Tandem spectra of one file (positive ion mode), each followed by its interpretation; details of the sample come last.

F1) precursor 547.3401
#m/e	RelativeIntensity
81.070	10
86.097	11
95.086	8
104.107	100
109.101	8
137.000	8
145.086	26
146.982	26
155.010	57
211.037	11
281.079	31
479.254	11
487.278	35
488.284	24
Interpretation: By mass alone: 145.086 C7H13O3+, 109.101 C8H13+, 104.107 C5H14NO+, 95.086 C7H11+, 86.097 C5H12N+, 81.070 C6H9+. Possible markers: 104.107 (choline). No confident formula. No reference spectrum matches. tR 7.9 min.

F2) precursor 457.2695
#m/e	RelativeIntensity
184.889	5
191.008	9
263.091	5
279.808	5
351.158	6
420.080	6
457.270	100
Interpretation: Best ion formula, uncertain: C22H43NaO6P+. A better scan would help confirm this. tR 8.3 min.

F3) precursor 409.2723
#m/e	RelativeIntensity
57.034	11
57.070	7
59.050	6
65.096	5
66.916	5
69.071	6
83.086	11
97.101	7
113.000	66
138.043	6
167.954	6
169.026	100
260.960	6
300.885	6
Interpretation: Ion C20H42O6P+, likely [M+H]+ of C20H41O6P; structure open. (p = 0.87). tR 8.4 min.
Ranked candidates for C20H41O6P [M+H]+: CCCCCCCCCCCCCCCC1OCC(COP(=O)(O)OC)O1 (in silico) 0.19 | not listed 0.81
Peaks: 169.026 C4H10O5P+ | 113.000 CH6O4P+ | 97.101 C7H13+ | 83.086 C6H11+ | 69.071 C5H9+ | 59.050 C3H7O+ | 57.070 C4H9+ | 57.034 C3H5O+

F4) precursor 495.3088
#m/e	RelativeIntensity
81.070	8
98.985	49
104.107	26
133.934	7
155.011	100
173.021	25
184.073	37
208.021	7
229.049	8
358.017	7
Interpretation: By mass alone: 104.107 C5H14NO+, 81.070 C6H9+. Possible markers: 104.107 (choline). No confident formula. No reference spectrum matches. tR 8.4 min.

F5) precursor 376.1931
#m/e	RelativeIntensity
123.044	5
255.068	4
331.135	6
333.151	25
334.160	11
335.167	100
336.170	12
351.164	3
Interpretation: By mass alone: 123.044 C7H7O2+. Tentative formulas, best first: C21H30NO3S+ 0.09. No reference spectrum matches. tR 7.8 min.

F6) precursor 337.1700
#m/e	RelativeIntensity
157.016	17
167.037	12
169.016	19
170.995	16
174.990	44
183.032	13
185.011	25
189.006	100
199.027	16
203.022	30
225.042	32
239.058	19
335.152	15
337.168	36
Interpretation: Probably not a sample metabolite as such: nickel adduct ion, NiC15H35O2S+. (p = 0.66). tR 7.8 min.

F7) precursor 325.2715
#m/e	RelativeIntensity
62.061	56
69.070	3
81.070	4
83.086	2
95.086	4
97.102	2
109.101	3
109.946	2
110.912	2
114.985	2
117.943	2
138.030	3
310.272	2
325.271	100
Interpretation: By mass alone: 109.101 C8H13+, 95.086 C7H11+, 81.070 C6H9+, 62.061 C2H8NO+. No confident formula. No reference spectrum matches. tR 7.7 min.

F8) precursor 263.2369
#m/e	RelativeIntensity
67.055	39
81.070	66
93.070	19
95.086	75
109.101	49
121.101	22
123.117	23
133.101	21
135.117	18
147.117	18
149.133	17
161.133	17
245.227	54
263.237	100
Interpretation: Composition C18H31O+; not identified further. Class: Fatty Acyls. (p = 1.00). tR 7.8 min.
Peaks: 263.237 C18H31O+ precursor | 245.227 C18H29+ (loss of H2O) | 161.133 C12H17+ | 149.133 C11H17+ | 147.117 C11H15+ | 135.117 C10H15+ | 133.101 C10H13+ | 123.117 C9H15+ | 121.101 C9H13+ | 109.101 C8H13+ | 95.086 C7H11+ | 93.070 C7H9+ | 81.070 C6H9+ | 67.055 C5H7+

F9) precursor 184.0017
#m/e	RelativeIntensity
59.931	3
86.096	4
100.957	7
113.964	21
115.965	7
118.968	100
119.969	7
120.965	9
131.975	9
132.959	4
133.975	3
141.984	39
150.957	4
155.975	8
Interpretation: Likely inorganic or metal-containing ion. (p = 0.80). tR 8.4 min.

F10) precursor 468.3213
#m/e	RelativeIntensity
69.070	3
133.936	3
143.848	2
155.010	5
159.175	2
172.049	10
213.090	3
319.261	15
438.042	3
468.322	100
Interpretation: By mass alone: 159.175 C10H23O+, 69.070 C5H9+. No confident formula. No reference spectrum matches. tR 8.1 min.

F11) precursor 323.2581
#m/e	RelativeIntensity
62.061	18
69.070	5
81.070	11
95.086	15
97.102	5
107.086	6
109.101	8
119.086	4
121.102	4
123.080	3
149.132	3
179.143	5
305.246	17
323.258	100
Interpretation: Ion C20H35O3+, likely [M+H]+ of C20H34O3; structure open. (p = 0.83). tR 7.8 min.
Ranked candidates for C20H34O3 [M+H]+: CCCc1oc(CCCCCCCCCCC(=O)O)c(C)c1C 0.19 | CCCCCc1oc(CCCCCCCCC(=O)O)c(C)c1C 0.10 | not listed 0.71
Peaks: 323.258 C20H35O3+ precursor | 179.143 C12H19O+ | 149.132 C11H17+ | 123.080 C8H11O+ | 121.102 C9H13+ | 119.086 C9H11+ | 109.101 C8H13+ | 107.086 C8H11+ | 97.102 C7H13+ | 95.086 C7H11+ | 81.070 C6H9+ | 69.070 C5H9+

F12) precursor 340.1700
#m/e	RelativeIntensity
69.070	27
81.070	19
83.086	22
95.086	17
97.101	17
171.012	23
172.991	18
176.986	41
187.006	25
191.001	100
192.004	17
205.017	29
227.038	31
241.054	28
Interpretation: By mass alone: 97.101 C7H13+, 95.086 C7H11+, 83.086 C6H11+, 81.070 C6H9+, 69.070 C5H9+. No confident formula. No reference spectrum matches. tR 7.8 min.

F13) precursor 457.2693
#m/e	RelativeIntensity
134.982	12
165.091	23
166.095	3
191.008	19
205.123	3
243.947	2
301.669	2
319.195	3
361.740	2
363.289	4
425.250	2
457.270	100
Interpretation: Ion C22H43NaO6P+, likely [M+Na]+ of C22H43O6P; structure open. (p = 0.87). tR 7.8 min.
Ranked candidates for C22H43O6P [M+Na]+: CCCCCCCCCCCCCCCCCC(=O)OCC1COP(=O)(OC)O1 (in silico) 0.10 | CCCCCCCCC=CCCCCCCCC1OCC(COP(=O)(O)OC)O1 (in silico) 0.05 | not listed 0.85
Peaks: 457.270 C22H43NaO6P+ precursor | 363.289 C21H40NaO3+ (loss of CH3O3P) | 205.123 C13H17O2+ | 191.008 C4H9NaO5P+ | 165.091 C10H13O2+ | 134.982 CH5NaO4P+

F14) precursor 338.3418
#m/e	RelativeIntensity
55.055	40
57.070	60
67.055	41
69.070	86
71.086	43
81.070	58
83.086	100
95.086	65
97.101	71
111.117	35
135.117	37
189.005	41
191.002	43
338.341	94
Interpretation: Ion C22H44NO+, likely [M+H]+ of C22H43NO; structure open. Class: Fatty Acyls. (p = 0.90). tR 8.1 min.
Peaks: 338.341 C22H44NO+ precursor | 135.117 C10H15+ | 111.117 C8H15+ | 97.101 C7H13+ | 95.086 C7H11+ | 83.086 C6H11+ | 81.070 C6H9+ | 71.086 C5H11+ | 69.070 C5H9+ | 67.055 C5H7+ | 57.070 C4H9+ | 55.055 C4H7+

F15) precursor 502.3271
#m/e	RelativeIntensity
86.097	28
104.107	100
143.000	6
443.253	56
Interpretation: Ion C24H50NNaO6P+, likely [M+Na]+ of C24H50NO6P; structure open. Class: Glycerophospholipids. (p = 0.99). tR 7.8 min.
Peaks: 443.253 C21H41NaO6P+ (loss of C3H9N) | 104.107 C5H14NO+ | 86.097 C5H12N+

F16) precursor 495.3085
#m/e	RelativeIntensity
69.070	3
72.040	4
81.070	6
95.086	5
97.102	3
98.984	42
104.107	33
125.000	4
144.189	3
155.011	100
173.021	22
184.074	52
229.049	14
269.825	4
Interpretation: By mass alone: 104.107 C5H14NO+, 95.086 C7H11+, 81.070 C6H9+. Possible markers: 104.107 (choline). No confident formula. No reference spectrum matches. tR 7.9 min.

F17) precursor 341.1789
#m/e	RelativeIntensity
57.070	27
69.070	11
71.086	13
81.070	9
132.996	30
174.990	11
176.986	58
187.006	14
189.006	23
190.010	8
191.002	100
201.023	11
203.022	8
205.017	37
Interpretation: By mass alone: 81.070 C6H9+, 71.086 C5H11+, 69.070 C5H9+, 57.070 C4H9+. No confident formula. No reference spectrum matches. tR 8.3 min.

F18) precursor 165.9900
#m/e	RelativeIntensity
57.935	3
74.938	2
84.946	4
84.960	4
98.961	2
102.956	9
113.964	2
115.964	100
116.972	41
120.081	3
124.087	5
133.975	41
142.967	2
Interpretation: Likely inorganic or metal-containing ion. (p = 0.80). tR 8.2 min.

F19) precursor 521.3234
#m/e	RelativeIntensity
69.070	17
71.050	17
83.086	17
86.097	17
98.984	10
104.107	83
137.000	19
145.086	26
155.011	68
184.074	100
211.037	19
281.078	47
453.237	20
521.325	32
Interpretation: By mass alone: 145.086 C7H13O3+, 104.107 C5H14NO+, 86.097 C5H12N+, 83.086 C6H11+, 71.050 C4H7O+, 69.070 C5H9+. Possible markers: 104.107 (choline). No confident formula. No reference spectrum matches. tR 7.8 min.

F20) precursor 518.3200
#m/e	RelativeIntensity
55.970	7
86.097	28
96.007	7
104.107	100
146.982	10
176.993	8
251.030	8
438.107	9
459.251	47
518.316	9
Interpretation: Probably LPC 16:0, C24H50NO7P, as [M+Na]+. (p = 0.71). tR 8.3 min.
Peaks: 518.316 C24H50NNaO7P+ precursor | 251.030 C6H13NaO7P+ | 176.993 C3H7NaO5P+ | 146.982 C2H5NaO4P+ | 104.107 C5H14NO+ | 86.097 C5H12N+

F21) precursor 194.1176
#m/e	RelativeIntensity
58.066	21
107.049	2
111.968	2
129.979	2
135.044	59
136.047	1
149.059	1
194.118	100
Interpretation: Tentatively (4-carboxyphenyl)methyl-trimethylazanium, C[N+](C)(C)Cc1ccc(C(=O)O)cc1 (C11H16NO2, [M]+). (p = 0.58). tR 8.4 min.
Ranked candidates for C11H16NO2 [M]+: (4-carboxyphenyl)methyl-trimethylazanium, C[N+](C)(C)Cc1ccc(C(=O)O)cc1 0.58 | (3-carboxyphenyl)methyl-trimethylazanium, C[N+](C)(C)Cc1cccc(C(=O)O)c1 0.06 | not listed 0.36
Peaks: 194.118 C11H16NO2+ precursor | 135.044 C8H7O2+ (loss of C3H9N) | 58.066 C3H8N+

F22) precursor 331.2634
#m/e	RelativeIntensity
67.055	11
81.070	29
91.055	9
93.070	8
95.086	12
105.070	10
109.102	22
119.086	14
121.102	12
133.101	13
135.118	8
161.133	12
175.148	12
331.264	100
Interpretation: Tentatively the lipid FA 22:4;O (C22H36O3, [M+H-H2O]+). (p = 0.76). tR 7.8 min.
Peaks: 331.264 C22H35O2+ precursor | 175.148 C13H19+ | 161.133 C12H17+ | 135.118 C10H15+ | 133.101 C10H13+ | 121.102 C9H13+ | 119.086 C9H11+ | 109.102 C8H13+ | 105.070 C8H9+ | 95.086 C7H11+ | 93.070 C7H9+ | 91.055 C7H7+ | 81.070 C6H9+ | 67.055 C5H7+

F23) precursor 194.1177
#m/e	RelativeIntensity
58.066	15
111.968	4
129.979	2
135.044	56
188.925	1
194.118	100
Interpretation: Tentatively (4-carboxyphenyl)methyl-trimethylazanium, C[N+](C)(C)Cc1ccc(C(=O)O)cc1 (C11H16NO2, [M]+). (p = 0.58). tR 7.9 min.
Ranked candidates for C11H16NO2 [M]+: (4-carboxyphenyl)methyl-trimethylazanium, C[N+](C)(C)Cc1ccc(C(=O)O)cc1 0.58 | (3-carboxyphenyl)methyl-trimethylazanium, C[N+](C)(C)Cc1cccc(C(=O)O)c1 0.06 | not listed 0.36
Peaks: 194.118 C11H16NO2+ precursor | 135.044 C8H7O2+ (loss of C3H9N) | 58.066 C3H8N+

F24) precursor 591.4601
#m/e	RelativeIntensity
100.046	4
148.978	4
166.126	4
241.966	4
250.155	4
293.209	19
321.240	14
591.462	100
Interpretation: Best ion formula, uncertain: C34H64NaO6+. (p = 0.60). tR 7.9 min.
Peaks: 591.462 C34H64NaO6+ precursor | 321.240 C18H34NaO3+ | 293.209 C16H30NaO3+

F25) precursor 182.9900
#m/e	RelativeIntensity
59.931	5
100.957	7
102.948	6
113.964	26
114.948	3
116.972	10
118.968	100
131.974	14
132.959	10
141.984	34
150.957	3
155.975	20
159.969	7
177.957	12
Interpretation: Likely inorganic or metal-containing ion. (p = 0.80). tR 7.9 min.

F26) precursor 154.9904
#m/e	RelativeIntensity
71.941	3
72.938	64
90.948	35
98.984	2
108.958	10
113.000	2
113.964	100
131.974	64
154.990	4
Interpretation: Likely inorganic or metal-containing ion. (p = 0.80). tR 8.0 min.

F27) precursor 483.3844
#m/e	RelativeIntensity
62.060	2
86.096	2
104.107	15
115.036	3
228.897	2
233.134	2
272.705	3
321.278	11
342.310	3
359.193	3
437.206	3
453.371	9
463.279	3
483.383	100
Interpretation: By mass alone: 104.107 C5H14NO+, 86.096 C5H12N+, 62.060 C2H8NO+. Possible markers: 104.107 (choline), 86.096 (leucine or isoleucine immonium). No confident formula. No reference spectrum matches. tR 7.8 min.

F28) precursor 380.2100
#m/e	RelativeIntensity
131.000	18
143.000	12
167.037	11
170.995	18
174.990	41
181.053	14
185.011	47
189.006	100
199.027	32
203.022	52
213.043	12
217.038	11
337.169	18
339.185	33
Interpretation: Likely metal adduct ion. (p = 0.87). tR 8.2 min.

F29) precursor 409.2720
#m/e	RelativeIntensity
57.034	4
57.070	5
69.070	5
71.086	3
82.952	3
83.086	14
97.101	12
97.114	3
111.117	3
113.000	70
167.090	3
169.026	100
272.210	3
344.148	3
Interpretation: Ion C20H42O6P+, likely [M+H]+ of C20H41O6P; structure open. (p = 0.89). tR 7.9 min.
Ranked candidates for C20H41O6P [M+H]+: CCCCCCCCCCCCCCCC1OCC(COP(=O)(O)OC)O1 (in silico) 0.19 | not listed 0.81
Peaks: 169.026 C4H10O5P+ | 113.000 CH6O4P+ | 97.101 C7H13+ | 83.086 C6H11+ | 69.070 C5H9+ | 57.070 C4H9+ | 57.034 C3H5O+

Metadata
Sample origin: Mus musculus
MS platform: Q Exactive
Sample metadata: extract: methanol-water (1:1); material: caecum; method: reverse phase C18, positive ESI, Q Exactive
Title: ABX 3D Mouse Plates 1-16
Keywords: 3DMouse
